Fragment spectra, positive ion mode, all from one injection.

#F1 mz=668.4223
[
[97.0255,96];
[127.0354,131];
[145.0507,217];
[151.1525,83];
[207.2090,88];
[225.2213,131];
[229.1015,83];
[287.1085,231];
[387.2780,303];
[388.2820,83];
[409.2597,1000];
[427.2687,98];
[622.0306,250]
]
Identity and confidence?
Best ion formula, uncertain: C32H62NO13+. This scan alone may not settle the call. Some main peaks are unassigned, so the spectrum may be mixed. It comes off at 7.8 min.

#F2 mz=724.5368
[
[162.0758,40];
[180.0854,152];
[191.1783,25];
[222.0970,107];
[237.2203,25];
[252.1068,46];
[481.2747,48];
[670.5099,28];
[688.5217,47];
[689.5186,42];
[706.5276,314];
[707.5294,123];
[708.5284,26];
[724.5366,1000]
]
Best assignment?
Best ion formula, uncertain: C41H74NO9+. (p = 0.67). It comes off at 8.0 min.
Fragment ions: 724.5366 = C41H74NO9+ (precursor); 706.5276 = C41H72NO8+ (H2O lost); 689.5186 = C41H71NO7+•; 252.1068 = C9H18NO7+; 237.2203 = C16H29O+; 222.0970 = C8H16NO6+; 191.1783 = C14H23+; 162.0758 = C6H12NO4+
Candidates for C41H73NO9 [M+H]+, with the chance of each: 0.20 Bacteriohopanepentol ether, CC(CC(O)C(O)C(O)C(O)COC1C(N)C(O)C(O)C1(O)CO)C1CCC2(C)C1CCC1(C)C2CCC2C3(C)CCCC(C)(C)C3CCC21C; 0.80 not listed

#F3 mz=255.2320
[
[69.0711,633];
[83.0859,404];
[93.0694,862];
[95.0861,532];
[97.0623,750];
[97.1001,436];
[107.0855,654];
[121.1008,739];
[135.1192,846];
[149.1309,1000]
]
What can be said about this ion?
The ion is C16H31O2+. This scan alone may not settle the call. It comes off at 8.4 min.

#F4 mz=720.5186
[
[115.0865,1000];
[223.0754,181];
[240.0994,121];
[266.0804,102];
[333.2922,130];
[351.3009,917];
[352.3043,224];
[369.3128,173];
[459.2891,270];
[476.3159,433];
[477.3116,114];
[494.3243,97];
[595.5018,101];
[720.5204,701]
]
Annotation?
Formula candidates: C37H74N3O8S+ 0.20. By mass alone: 115.0865 C5H11N2O+. It comes off at 9.2 min.

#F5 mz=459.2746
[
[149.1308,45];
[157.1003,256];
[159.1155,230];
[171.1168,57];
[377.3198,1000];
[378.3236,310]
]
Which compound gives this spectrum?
By mass alone: 171.1168 C13H15+, 157.1003 C12H13+. It comes off at 9.3 min.

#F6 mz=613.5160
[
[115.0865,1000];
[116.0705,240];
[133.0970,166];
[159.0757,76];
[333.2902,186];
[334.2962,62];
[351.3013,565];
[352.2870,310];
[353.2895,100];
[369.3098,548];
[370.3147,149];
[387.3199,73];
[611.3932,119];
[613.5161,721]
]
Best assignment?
By mass alone: 159.0757 C6H11N2O3+, 133.0970 C5H13N2O2+, 116.0705 C5H10NO2+, 115.0865 C5H11N2O+. It comes off at 9.4 min.

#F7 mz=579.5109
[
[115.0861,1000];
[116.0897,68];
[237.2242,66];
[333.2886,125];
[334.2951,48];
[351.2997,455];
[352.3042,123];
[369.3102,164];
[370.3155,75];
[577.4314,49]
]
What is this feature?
Best ion formula, uncertain: C35H67N2O4+. This ion alone may not settle the call. (p = 0.65). It comes off at 11.1 min.
Fragment ions: 369.3102 = C21H41N2O3+; 351.2997 = C21H39N2O2+; 334.2951 = C18H40NO4+; 333.2886 = C21H37N2O+; 115.0861 = C5H11N2O+

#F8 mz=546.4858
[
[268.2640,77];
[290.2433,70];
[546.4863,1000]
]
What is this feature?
Ion C33H65NNaO3+, likely [M+Na]+ of C33H65NO3; structure open. Class: Fatty Acyls. This ion alone may not settle the call. (p = 0.83). It comes off at 11.8 min.
Fragment ions: 546.4863 = C33H65NNaO3+ (precursor); 268.2640 = C17H34NO+

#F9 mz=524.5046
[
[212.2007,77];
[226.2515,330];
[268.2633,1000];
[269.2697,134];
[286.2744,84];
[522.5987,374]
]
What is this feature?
Ion C33H66NO3+, likely [M+H]+ of C33H65NO3; structure open. (p = 0.86). It comes off at 11.8 min.
Fragment ions: 286.2744 = C17H36NO2+; 268.2633 = C17H34NO+; 226.2515 = C15H32N+; 212.2007 = C13H26NO+

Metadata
Source given for the study: food metagenome
Acquired on: maXis
Preparation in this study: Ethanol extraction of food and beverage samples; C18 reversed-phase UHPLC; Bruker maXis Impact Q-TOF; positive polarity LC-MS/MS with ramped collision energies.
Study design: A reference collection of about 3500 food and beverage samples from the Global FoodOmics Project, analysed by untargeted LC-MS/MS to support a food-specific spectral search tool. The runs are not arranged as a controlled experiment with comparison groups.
Run details: extract: ethanol; material: food and beverage; method: C18 RP-UHPLC, Bruker maXis Impact Q-TOF, positive mode LC-MS/MS
Title: Global Foodomics dataset 3500
Keywords: food
